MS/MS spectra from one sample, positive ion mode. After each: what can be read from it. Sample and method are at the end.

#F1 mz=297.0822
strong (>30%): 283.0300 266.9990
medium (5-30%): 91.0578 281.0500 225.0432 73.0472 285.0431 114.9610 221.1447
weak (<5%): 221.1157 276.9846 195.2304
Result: Reads as iron adduct ion (FeC10H25O4S+). RT = 24 s

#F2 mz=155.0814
strong (>30%): 155.0814 [C7H11N2O2+ precursor]
medium (5-30%): 70.0656 [C4H8N+ loss of C3H3NO2] 127.0865 [C6H11N2O+ loss of CO] 116.9663 130.9819 82.0656 [C5H8N+ loss of C2H3NO2] 99.0919 [C5H11N2+ loss of C2O2] 131.9534 144.9973
weak (<5%): 80.9454 72.9374 113.9637 131.9739 99.0554 [C4H7N2O+ loss of C3H4O] 98.0603 [C5H8NO+ loss of C2H3NO] 109.1012 55.9349 146.9765 90.9480 144.9617 95.0857 84.0445 [C4H6NO+ loss of C3H5NO]
Result: Ion C7H11N2O2+, likely [M+H]+ of C7H10N2O2; structure open. Class: Carboxylic acids and derivatives. RT = 25 s.
Structure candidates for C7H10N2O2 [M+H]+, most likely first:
0.19 Cyclo-prolylglycine, O=C1NCC(=O)N2CCCC12
0.05 3-prop-1-en-2-ylpiperazine-2,6-dione, C=C(C)C1NCC(=O)NC1=O
0.04 3-prop-2-enylpiperazine-2,5-dione, C=CCC1NC(=O)CNC1=O
0.72 none of these

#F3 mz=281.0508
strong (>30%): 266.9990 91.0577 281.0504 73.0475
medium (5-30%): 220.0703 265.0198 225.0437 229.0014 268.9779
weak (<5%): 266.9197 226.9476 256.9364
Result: Likely siloxane background ion. RT = 25 s

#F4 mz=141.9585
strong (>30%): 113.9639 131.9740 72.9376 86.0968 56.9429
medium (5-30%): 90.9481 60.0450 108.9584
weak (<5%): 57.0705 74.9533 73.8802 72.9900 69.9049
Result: Likely inorganic or metal-containing ion. RT = 27 s

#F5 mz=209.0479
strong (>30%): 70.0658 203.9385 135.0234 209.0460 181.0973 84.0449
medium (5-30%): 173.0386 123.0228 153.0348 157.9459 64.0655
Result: Likely inorganic or metal-containing ion. A better scan would help confirm this. RT = 27 s

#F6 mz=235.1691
strong (>30%): 235.1688 [C15H23O2+ precursor] 57.0705 [C4H9+] 179.1066 [C11H15O2+ loss of C4H8]
medium (5-30%): 220.8250 229.9273
weak (<5%): 52.0808 63.9457
Result: Tentatively 3,5-Ditert-butyl-4-hydroxybenzaldehyde, CC(C)(C)c1cc(C=O)cc(C(C)(C)C)c1O (C15H22O2, [M+H]+). RT = 27 s.
Structure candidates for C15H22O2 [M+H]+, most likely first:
0.52 3,5-Ditert-butyl-4-hydroxybenzaldehyde, CC(C)(C)c1cc(C=O)cc(C(C)(C)C)c1O
0.04 3,5-Di-tert-butylsalicylaldehyde, CC(C)(C)c1cc(C=O)c(O)c(C(C)(C)C)c1
0.44 none of these

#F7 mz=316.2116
strong (>30%): 216.1229 [C10H18NO4+] 316.2112 [C16H30NO5+ precursor] 102.0916 [C5H12NO+]
medium (5-30%): 159.0648 [C7H11O4+] 176.0914 [C7H14NO4+] 123.1171 [C9H15+] 116.1070 [C6H14NO+] 115.0388 [C5H7O3+] 81.0702 [C6H9+] 85.0650 [C5H9O+] 84.0810 [C5H10N+]
weak (<5%): 99.0444 [C5H7O2+] 57.0705 [C4H9+] 128.1063 62.0605 224.8963 303.3314 84.0862
Result: Tentatively COC(=O)CCC(=O)OCCN1C(C)(C)CC(O)CC1(C)C (C16H29NO5, [M+H]+). RT = 27 s.
Structure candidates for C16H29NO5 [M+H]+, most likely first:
0.64 COC(=O)CCC(=O)OCCN1C(C)(C)CC(O)CC1(C)C
0.06 C=C(CC(=O)OC)OOCCN1C(C)(C)CC(O)CC1(C)C
0.03 COC(=O)CCC(=O)OCCN1C(C)(C)CCC(O)C1(C)C
0.27 none of these

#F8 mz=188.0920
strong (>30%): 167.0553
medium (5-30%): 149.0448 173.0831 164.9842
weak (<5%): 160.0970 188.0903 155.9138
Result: Likely siloxane background ion. RT = 28 s

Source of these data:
Listed for the study as a whole: Pseudomonas fluorescens CHA0, Pseudomonas donghuensis, Pseudomonas chlororaphis
MS platform: Q Exactive HF
Preparation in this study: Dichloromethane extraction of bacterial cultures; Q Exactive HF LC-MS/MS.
This injection: extract: dichloromethane
Project: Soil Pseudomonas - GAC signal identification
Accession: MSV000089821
